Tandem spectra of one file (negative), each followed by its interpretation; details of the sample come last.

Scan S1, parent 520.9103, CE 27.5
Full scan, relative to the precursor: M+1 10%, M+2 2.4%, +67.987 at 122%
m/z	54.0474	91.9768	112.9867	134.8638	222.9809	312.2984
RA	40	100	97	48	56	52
Likely inorganic or metal-containing ion. Eluted at 2208 s.

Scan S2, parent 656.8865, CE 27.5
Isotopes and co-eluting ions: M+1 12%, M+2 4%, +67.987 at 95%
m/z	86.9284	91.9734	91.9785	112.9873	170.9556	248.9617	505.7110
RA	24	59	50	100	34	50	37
Likely inorganic or metal-containing ion. Eluted at 2194 s.

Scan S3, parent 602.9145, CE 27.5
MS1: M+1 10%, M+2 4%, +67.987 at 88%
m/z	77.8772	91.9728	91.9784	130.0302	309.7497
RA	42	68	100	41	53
Likely inorganic or metal-containing ion. Eluted at 2163 s.

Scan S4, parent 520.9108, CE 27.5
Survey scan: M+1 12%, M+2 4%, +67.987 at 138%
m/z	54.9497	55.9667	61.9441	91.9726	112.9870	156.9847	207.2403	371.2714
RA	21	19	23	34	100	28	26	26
Likely inorganic or metal-containing ion. Eluted at 2166 s.

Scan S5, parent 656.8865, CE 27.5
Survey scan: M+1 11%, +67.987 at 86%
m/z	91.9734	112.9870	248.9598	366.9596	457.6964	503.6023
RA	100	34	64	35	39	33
Likely inorganic or metal-containing ion. Eluted at 2151 s.

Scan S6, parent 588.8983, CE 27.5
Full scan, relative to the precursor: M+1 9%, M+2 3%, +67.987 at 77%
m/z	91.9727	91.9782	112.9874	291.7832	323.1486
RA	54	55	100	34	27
Likely inorganic or metal-containing ion. Eluted at 2184 s.

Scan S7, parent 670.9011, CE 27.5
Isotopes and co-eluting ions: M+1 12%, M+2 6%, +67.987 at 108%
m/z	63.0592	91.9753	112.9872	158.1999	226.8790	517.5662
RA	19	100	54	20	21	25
Likely inorganic or metal-containing ion. Eluted at 2203 s.

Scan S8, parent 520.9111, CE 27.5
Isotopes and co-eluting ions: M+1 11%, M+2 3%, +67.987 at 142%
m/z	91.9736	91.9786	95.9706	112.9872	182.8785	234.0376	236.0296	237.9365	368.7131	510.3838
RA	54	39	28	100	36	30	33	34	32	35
Likely inorganic or metal-containing ion. Eluted at 2187 s.

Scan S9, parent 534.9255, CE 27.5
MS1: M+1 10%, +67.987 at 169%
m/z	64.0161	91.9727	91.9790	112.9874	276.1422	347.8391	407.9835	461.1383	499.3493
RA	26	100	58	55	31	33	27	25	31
Likely inorganic or metal-containing ion. Eluted at 2204 s.

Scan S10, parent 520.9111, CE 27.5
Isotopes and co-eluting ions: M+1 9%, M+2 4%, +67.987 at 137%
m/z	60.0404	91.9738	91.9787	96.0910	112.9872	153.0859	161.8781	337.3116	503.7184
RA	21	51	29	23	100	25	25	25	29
Likely inorganic or metal-containing ion. This scan alone may not settle the call. Eluted at 2145 s.

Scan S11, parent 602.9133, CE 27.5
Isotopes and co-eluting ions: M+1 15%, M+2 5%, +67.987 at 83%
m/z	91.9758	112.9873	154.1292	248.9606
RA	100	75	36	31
Likely inorganic or metal-containing ion. Eluted at 2207 s.

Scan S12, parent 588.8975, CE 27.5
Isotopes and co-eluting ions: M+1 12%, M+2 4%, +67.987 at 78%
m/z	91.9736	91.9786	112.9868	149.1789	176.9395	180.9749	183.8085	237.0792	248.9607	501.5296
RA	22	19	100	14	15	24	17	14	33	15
Likely inorganic or metal-containing ion. Eluted at 2207 s.

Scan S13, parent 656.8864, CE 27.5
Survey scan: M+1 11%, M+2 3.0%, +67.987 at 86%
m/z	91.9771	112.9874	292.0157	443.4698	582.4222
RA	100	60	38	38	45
Likely inorganic or metal-containing ion. This scan alone may not settle the call. Eluted at 2172 s.

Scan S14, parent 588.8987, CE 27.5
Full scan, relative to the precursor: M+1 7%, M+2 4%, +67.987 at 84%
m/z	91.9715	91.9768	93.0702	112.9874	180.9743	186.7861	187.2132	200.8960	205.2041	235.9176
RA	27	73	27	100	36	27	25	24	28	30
Likely inorganic or metal-containing ion. Eluted at 2163 s.

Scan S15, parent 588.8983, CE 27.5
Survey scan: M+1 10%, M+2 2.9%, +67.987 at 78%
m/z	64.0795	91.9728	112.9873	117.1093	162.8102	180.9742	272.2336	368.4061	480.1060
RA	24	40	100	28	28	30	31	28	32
Likely inorganic or metal-containing ion. This scan alone may not settle the call. Eluted at 2142 s.

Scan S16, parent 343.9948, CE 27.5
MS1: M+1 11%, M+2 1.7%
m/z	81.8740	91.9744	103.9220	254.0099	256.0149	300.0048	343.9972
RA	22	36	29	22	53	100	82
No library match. No formula scored well. Neutral losses: CO2 to 300.0048. Eluted at 2209 s.

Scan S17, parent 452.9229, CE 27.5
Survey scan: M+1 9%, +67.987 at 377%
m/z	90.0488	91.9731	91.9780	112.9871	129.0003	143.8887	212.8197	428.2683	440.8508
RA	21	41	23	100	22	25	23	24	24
Likely inorganic or metal-containing ion. Eluted at 2208 s.

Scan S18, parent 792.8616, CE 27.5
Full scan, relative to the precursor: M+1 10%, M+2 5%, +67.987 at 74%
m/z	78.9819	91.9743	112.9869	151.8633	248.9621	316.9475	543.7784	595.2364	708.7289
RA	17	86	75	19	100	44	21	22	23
Reads as salt cluster ion (C12H12O24Na11-). Eluted at 2201 s.

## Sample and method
MS platform: Thermo Q Exactive Orbitrap
This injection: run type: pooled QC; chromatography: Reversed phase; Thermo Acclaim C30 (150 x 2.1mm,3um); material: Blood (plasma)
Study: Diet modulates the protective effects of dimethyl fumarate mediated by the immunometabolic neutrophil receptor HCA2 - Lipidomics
